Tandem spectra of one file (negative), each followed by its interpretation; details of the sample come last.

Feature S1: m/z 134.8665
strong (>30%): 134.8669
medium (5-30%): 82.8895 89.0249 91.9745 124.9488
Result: Reads as inorganic or metal-containing ion. Confidence 0.65. Eluted at 19.9 min. Energy setting: 53.

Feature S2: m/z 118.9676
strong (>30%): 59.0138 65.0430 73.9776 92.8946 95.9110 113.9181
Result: Reads as inorganic or metal-containing ion. Confidence 0.65. The spectrum may be mixed. Eluted at 20.4 min. Energy setting: 53.

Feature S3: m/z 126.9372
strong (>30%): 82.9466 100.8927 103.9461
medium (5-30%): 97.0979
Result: Reads as inorganic or metal-containing ion. Confidence 0.65. Eluted at 20.4 min. Energy setting: 53.

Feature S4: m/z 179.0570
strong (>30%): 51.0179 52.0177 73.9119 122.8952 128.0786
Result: Best ion formula, uncertain: C7H7N4O2-. Some main peaks are unassigned, so the spectrum may be mixed. The spectrum may be mixed. Eluted at 20.7 min. Energy setting: 53.

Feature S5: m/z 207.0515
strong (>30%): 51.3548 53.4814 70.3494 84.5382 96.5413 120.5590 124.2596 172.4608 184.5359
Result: Best ion formula, uncertain: C8H7N4O3-. Another ion of the same compound would help confirm this. Some main peaks are unassigned, so the spectrum may be mixed. Eluted at 21.0 min. Energy setting: 53.

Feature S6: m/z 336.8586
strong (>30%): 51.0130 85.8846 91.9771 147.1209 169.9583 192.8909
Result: Reads as inorganic or metal-containing ion. Confidence 0.65. Eluted at 21.0 min. Energy setting: 53.

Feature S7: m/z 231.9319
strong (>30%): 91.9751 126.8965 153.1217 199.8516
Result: Reads as inorganic or metal-containing ion. Confidence 0.65. Eluted at 21.3 min. Energy setting: 53.

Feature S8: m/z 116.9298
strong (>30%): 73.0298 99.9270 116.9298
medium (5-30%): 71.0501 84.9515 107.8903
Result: Reads as inorganic or metal-containing ion. Confidence 0.65. The spectrum may be mixed. Eluted at 21.5 min. Energy setting: 53.

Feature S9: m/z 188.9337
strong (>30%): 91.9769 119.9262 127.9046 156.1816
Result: Reads as inorganic or metal-containing ion. Confidence 0.65. The spectrum may be mixed. Eluted at 21.8 min. Energy setting: 53.

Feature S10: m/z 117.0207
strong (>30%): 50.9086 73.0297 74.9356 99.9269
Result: Reads as inorganic or metal-containing ion. Confidence 0.65. The spectrum may be mixed. Eluted at 22.2 min. Energy setting: 53.

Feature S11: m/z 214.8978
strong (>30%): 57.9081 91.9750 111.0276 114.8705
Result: Reads as inorganic or metal-containing ion. Confidence 0.65. Eluted at 22.2 min. Energy setting: 53.

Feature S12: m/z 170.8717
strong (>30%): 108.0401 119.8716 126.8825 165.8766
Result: Reads as inorganic or metal-containing ion. Confidence 0.65. Eluted at 22.6 min. Energy setting: 53.

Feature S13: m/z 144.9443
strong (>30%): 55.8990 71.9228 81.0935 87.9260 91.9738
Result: Reads as inorganic or metal-containing ion. Confidence 0.65. The spectrum may be mixed. Eluted at 22.8 min. Energy setting: 53.

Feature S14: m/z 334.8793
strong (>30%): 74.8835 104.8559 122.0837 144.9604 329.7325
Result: Reads as inorganic or metal-containing ion. Confidence 0.65. Eluted at 22.9 min. Energy setting: 53.

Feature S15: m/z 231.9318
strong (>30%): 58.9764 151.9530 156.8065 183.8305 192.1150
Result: Reads as inorganic or metal-containing ion. Confidence 0.65. Eluted at 23.0 min. Energy setting: 53.

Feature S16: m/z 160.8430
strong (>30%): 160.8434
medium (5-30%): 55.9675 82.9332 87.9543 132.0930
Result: Reads as inorganic or metal-containing ion. Confidence 0.65. Eluted at 23.2 min. Energy setting: 53.

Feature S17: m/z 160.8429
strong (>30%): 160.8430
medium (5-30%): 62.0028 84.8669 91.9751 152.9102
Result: Reads as inorganic or metal-containing ion. Confidence 0.65. Eluted at 23.6 min. Energy setting: 53.

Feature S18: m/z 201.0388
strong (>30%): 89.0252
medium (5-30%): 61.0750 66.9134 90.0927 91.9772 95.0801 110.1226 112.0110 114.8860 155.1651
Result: Not annotated. Eluted at 24.1 min. Energy setting: 53.

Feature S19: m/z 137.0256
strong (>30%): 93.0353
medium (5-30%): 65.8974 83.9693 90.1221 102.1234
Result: Losses from the precursor: CO2 to 93.0353. The spectrum may be mixed. Eluted at 24.5 min. Energy setting: 53.

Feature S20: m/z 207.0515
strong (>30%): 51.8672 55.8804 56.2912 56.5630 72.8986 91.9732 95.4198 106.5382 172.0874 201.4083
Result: Best ion formula, uncertain: C8H15O2S2-. Some main peaks are unassigned, so the spectrum may be mixed. Eluted at 26.8 min. Energy setting: 53.

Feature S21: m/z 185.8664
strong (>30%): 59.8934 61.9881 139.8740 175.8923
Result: Reads as inorganic or metal-containing ion. Confidence 0.65. Eluted at 28.0 min. Energy setting: 53.

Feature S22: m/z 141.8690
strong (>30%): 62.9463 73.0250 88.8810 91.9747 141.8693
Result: Reads as inorganic or metal-containing ion. Confidence 0.65. Eluted at 28.1 min. Energy setting: 53.

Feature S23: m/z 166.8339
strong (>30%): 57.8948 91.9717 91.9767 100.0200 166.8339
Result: Reads as inorganic or metal-containing ion. Confidence 0.65. Eluted at 28.1 min. Energy setting: 53.

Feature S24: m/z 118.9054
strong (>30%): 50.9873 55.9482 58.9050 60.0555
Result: Reads as inorganic or metal-containing ion. Confidence 0.65. Eluted at 28.7 min. Energy setting: 53.

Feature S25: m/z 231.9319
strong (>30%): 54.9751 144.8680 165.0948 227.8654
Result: Reads as inorganic or metal-containing ion. Confidence 0.65. Eluted at 28.9 min. Energy setting: 53.

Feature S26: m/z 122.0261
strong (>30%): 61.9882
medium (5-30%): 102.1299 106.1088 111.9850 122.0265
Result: Reads as inorganic or metal-containing ion. Confidence 0.65. The spectrum may be mixed. Eluted at 29.0 min. Energy setting: 53.

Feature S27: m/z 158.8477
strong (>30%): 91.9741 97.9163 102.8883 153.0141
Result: Reads as inorganic or metal-containing ion. Confidence 0.65. Eluted at 29.1 min. Energy setting: 53.

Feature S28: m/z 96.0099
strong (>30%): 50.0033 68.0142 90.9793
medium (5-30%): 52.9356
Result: Best ion formula, uncertain: C4H2NO2-. Confidence 0.54. Eluted at 29.2 min. Energy setting: 53.
Assigned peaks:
- 68.0142: C3H2NO- loss of CO
- 50.0033: C3N- loss of CH2O2

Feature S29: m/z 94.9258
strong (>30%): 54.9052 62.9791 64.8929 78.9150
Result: Reads as inorganic or metal-containing ion. Confidence 0.65. Eluted at 29.2 min. Energy setting: 53.

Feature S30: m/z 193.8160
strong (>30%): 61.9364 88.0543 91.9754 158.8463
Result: Reads as inorganic or metal-containing ion. Confidence 0.65. Eluted at 29.4 min. Energy setting: 53.

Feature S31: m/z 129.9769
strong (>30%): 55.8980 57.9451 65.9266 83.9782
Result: Reads as inorganic or metal-containing ion. Confidence 0.65. Eluted at 29.5 min. Energy setting: 53.

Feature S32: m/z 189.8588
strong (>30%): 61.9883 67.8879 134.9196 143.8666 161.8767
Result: Reads as inorganic or metal-containing ion. Confidence 0.65. Eluted at 29.6 min. Energy setting: 53.

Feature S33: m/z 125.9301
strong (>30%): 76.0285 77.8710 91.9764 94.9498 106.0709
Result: Reads as inorganic or metal-containing ion. Confidence 0.65. Eluted at 30.6 min. Energy setting: 53.

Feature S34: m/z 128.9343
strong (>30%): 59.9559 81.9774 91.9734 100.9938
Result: Reads as inorganic or metal-containing ion. Confidence 0.65. Eluted at 30.7 min. Energy setting: 53.

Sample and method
Source: Rattus norvegicus
MS platform: Thermo Q Exactive Orbitrap
Preparation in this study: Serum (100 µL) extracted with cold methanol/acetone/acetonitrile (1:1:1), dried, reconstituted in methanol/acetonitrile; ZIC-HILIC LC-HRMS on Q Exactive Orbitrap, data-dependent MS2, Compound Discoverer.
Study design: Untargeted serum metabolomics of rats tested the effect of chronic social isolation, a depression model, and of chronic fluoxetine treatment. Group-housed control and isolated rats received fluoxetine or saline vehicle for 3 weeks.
Time: 3 weeks treatment
Dose: 15 mg/kg/day
Material: serum
Treatment: fluoxetine
Health: control (group housed)
Project: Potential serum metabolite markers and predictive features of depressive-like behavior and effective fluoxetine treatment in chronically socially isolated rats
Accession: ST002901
